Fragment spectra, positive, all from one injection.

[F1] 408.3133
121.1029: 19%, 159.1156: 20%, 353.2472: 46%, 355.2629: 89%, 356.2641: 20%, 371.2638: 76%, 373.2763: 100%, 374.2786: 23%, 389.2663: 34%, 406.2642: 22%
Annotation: The ion is C24H42NO4+. tR 283 s.

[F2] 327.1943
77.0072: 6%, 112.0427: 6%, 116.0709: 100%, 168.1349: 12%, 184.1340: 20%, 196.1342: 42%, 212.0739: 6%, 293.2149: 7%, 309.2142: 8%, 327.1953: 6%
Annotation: Tentative composition C16H27N2O5+. A better scan would help confirm this. tR 284 s.
Fragment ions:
  196.1342 = C11H18NO2+
  184.1340 = C10H18NO2+
  116.0709 = C5H10NO2+

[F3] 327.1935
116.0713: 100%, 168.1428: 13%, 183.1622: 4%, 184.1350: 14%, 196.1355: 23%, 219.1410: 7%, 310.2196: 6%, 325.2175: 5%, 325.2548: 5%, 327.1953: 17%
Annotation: Likely formula C16H26N2O5 ([M+H]+, ion C16H27N2O5+). A better scan would help confirm this. tR 285 s.
Fragment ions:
  116.0713 = C5H10NO2+

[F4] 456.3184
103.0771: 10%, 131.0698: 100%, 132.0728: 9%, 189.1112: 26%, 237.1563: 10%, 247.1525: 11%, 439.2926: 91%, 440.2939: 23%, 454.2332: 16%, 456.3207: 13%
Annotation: Tentative composition C21H46NO9+. This spectrum alone may not be enough to confirm it. tR 288 s.
Fragment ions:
  456.3207 = precursor
  439.2926 = C21H43O9+ (loss of NH3)
  247.1525 = C12H23O5+
  189.1112 = C9H17O4+
  131.0698 = C6H11O3+
Chance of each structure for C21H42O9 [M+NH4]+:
  CC(O)COC(C)COC(C)COC(C)COC(C)COC(C)COC(C)C(=O)O (in silico) (10%)
  something else (90%)

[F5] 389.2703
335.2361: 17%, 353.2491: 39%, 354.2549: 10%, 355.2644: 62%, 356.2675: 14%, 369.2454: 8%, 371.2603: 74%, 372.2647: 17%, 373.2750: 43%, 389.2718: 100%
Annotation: The ion is C24H37O4+. May be an in-source fragment. tR 289 s.

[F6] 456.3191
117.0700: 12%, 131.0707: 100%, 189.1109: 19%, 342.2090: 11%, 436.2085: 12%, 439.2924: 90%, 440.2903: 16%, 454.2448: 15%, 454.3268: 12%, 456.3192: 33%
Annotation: Precursor loses NH3 to 439.2924. Low-mass fragments fit 117.0700 C9H9+. tR 289 s.

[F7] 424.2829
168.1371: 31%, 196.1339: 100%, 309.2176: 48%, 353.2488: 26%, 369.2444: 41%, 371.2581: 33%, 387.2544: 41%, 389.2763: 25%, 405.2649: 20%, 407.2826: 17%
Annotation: Likely formula C22H37N3O5 ([M+H]+, ion C22H38N3O5+). A better scan would help confirm this. tR 289 s.
Fragment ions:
  309.2176 = C17H29N2O3+
  196.1339 = C11H18NO2+
  168.1371 = C10H18NO+

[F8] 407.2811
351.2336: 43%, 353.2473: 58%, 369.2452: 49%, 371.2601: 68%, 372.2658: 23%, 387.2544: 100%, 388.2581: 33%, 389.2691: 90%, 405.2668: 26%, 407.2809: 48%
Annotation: The ion is C24H39O5+. tR 290 s.

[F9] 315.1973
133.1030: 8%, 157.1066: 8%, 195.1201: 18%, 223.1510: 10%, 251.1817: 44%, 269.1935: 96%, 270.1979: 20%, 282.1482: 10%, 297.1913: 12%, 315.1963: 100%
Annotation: Likely formula C20H26O3 ([M+H]+, ion C20H27O3+). tR 291 s.

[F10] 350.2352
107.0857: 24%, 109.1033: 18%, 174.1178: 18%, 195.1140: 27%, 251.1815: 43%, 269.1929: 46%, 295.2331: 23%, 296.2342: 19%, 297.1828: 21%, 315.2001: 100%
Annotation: Likely formula C20H28O4 ([M+NH4]+, ion C20H32NO4+). tR 292 s.

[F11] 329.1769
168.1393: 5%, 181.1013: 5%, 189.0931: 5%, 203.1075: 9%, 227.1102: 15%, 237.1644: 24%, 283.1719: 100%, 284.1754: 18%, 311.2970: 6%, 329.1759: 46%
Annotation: The ion is C20H25O4+. A better scan would help confirm this. tR 294 s.

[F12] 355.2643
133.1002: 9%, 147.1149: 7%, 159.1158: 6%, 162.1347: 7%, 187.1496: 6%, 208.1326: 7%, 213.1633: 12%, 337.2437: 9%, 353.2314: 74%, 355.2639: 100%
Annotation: The ion is C24H35O2+. A better scan would help confirm this. tR 294 s.

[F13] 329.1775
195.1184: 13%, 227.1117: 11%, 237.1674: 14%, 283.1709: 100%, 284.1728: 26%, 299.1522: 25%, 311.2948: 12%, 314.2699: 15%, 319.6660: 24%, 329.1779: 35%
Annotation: Tentative composition C20H25O4+. tR 295 s.

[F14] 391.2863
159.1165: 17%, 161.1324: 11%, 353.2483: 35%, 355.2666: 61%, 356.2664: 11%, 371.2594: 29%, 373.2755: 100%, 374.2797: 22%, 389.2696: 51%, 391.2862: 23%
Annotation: Tentatively cholic acid, CC(CCC(=O)O)C1CCC2C3C(O)CC4CC(O)CCC4(C)C3CC(O)C12C or a related isomer (C24H40O5, [M+H-H2O]+). tR 296 s.

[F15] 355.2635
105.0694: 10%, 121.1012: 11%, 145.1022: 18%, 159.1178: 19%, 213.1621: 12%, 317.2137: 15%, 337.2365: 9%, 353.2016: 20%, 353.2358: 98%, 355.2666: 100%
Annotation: The ion is C24H35O2+. A better scan would help confirm this. tR 296 s.

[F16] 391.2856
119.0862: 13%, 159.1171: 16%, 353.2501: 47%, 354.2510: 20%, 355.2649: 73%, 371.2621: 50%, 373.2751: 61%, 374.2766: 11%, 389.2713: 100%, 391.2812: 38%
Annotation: The ion is C24H39O4+. tR 297 s.

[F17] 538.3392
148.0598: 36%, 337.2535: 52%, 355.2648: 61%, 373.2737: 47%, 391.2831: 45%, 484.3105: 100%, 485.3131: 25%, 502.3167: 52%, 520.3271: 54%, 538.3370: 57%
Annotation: The ion is C29H48NO8+. Class: Steroids and steroid derivatives. tR 297 s.
Fragment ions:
  538.3370 = precursor
  520.3271 = C29H46NO7+ (loss of H2O)
  502.3167 = C29H44NO6+ (loss of 2 H2O)
  391.2831 = C24H39O4+
  373.2737 = C24H37O3+
  355.2648 = C24H35O2+
  148.0598 = C5H10NO4+

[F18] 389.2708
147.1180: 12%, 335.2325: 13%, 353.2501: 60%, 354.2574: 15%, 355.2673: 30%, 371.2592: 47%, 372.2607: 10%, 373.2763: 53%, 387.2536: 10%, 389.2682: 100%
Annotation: The ion is C24H37O4+. tR 298 s.

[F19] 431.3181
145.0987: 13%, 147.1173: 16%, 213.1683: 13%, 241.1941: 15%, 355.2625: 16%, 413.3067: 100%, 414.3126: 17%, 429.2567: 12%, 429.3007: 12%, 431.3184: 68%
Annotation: Tentative composition C27H43O4+. tR 298 s.
Fragment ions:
  431.3184 = precursor
  413.3067 = C27H41O3+ (loss of H2O)
  355.2625 = C24H35O2+ (loss of C3H8O2)
  241.1941 = C18H25+
  147.1173 = C11H15+

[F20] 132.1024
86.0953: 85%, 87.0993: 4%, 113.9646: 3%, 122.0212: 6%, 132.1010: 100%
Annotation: Tentatively Leucine, CC(C)CC(N)C(=O)O or a related isomer (C6H13NO2, [M+H]+). Class: Carboxylic acids and derivatives. tR 299 s.
Fragment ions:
  132.1010 = precursor
  86.0953 = C5H12N+ (loss of CH2O2)
Chance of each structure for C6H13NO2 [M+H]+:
  Leucine, CC(C)CC(N)C(=O)O (60%)
  Isoleucine, CCC(C)C(N)C(=O)O (6%)
  something else (34%)

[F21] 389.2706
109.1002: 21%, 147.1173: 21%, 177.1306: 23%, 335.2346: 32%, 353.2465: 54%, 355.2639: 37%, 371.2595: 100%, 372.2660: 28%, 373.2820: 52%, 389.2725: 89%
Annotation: The ion is C24H37O4+. tR 299 s.

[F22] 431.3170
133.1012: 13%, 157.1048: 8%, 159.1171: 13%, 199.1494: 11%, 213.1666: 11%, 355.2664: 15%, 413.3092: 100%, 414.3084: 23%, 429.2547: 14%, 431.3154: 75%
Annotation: The ion is C27H43O4+. A better scan would help confirm this. tR 300 s.

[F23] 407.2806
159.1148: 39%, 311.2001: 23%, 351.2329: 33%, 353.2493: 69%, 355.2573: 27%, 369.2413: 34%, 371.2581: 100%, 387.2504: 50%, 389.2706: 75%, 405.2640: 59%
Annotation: Precursor loses H2O to 389.2706, 2 H2O to 371.2581, 3 H2O to 353.2493. tR 300 s.

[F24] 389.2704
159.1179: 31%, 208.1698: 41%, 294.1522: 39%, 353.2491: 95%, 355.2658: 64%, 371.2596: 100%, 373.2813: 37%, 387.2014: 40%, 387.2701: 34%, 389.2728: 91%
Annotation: Precursor loses H2O to 371.2596, 2 H2O to 353.2491. Candidate ion formulas, none certain: C24H37O4+ (score 0.91, explains 45%). If C24H37O4+: fragment formulas: 371.2596 C24H35O3+, 353.2491 C24H33O2+, 159.1179 C12H15+. tR 301 s.

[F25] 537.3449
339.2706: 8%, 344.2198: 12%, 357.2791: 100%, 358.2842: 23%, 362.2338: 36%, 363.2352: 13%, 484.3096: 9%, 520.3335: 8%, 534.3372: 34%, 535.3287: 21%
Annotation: Tentative composition C30H49O8+. tR 302 s.
Fragment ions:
  357.2791 = C24H37O2+
  339.2706 = C24H35O+

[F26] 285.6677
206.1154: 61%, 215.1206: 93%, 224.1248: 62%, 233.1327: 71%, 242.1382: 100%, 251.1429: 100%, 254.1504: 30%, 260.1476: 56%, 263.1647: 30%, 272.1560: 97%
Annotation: No confident match or formula. tR 302 s.

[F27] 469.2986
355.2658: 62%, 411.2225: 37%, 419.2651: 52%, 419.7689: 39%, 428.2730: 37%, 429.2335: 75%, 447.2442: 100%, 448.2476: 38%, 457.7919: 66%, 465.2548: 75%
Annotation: Tentative composition C27H42NaO5+. This ion alone may not settle the call. Some main peaks are unassigned, so the spectrum may be mixed. tR 304 s.

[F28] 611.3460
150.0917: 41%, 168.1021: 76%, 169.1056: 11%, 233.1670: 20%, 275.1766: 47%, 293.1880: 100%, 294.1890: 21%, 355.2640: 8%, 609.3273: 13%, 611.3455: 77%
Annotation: Likely formula C33H46N4O7 ([M+H]+, ion C33H47N4O7+). Class: Tetrapyrroles and derivatives. tR 304 s.
Fragment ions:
  611.3455 = precursor
  355.2640 = C24H35O2+
  275.1766 = C16H23N2O2+
  168.1021 = C9H14NO2+
  150.0917 = C9H12NO+

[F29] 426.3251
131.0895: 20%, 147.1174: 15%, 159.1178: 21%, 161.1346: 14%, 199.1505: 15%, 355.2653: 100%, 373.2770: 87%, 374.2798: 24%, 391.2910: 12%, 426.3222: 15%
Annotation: Tentatively cholic acid, CC(CCC(=O)O)C1CCC2C3C(O)CC4CC(O)CCC4(C)C3CC(O)C12C or a related isomer (C24H40O5, [M+NH4]+). Class: Steroids and steroid derivatives. tR 304 s.
Fragment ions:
  426.3222 = precursor
  373.2770 = C24H37O3+ (loss of 2 H2O + NH3)
  355.2653 = C24H35O2+ (loss of H9NO3)
  159.1178 = C12H15+
  147.1174 = C11H15+
Chance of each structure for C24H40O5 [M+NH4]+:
  Muricholic acid, CC(CCC(=O)O)C1CCC2C3C(O)C(O)C4CC(O)CCC4(C)C3CCC12C (26%)
  cholic acid, CC(CCC(=O)O)C1CCC2C3C(O)CC4CC(O)CCC4(C)C3CC(O)C12C (7%)
  1beta,3alpha,7alpha-Trihydroxy-5beta-cholan-24-oic Acid, CC(CCC(=O)O)C1CCC2C3C(O)CC4CC(O)CC(O)C4(C)C3CCC12C (5%)
  1,3,12-Trihydroxycholan-24-oic acid, CC(CCC(=O)O)C1CCC2C3CCC4CC(O)CC(O)C4(C)C3CC(O)C12C (5%)
  avicholic acid, CC(CCC(=O)O)C1C(O)CC2C3C(O)CC4CC(O)CCC4(C)C3CCC21C (5%)
  something else (52%)

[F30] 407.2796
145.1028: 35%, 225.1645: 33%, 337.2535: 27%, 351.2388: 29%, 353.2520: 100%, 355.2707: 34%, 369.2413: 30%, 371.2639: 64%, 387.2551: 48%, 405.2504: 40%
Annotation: Tentative composition C24H39O5+. tR 307 s.

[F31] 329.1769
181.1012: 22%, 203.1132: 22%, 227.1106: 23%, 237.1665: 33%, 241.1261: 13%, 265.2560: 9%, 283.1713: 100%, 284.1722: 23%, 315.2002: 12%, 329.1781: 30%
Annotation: Likely formula C20H24O4 ([M+H]+, ion C20H25O4+). tR 308 s.

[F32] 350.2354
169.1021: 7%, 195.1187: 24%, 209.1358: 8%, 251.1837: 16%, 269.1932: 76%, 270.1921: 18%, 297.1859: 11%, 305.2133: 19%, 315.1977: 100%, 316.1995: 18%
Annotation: The ion is C20H32NO4+. A better scan would help confirm this. Some main peaks are unassigned, so the spectrum may be mixed. tR 308 s.

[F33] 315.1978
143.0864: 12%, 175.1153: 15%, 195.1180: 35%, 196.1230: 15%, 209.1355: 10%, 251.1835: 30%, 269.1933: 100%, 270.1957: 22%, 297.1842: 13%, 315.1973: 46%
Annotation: The ion is C20H27O3+. A better scan would help confirm this. tR 309 s.

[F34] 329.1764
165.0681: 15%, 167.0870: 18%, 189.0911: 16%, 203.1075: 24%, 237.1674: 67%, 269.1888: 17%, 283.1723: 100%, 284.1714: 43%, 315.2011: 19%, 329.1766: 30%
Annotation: Tentative composition C20H25O4+. Some main peaks are unassigned, so the spectrum may be mixed. tR 309 s.

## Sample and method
Organism or sample type: Mus musculus
Instrument: maXis
This injection: material: feces; strain: C57Bl/6; time: 11 months; treatment: high-fat diet; genotype: Iga knockout; extract: ethanol-water (9:1); method: reverse phase C18, ESI positive, maXis Impact HD; health: obese no IgA; antibiotics: none
Study: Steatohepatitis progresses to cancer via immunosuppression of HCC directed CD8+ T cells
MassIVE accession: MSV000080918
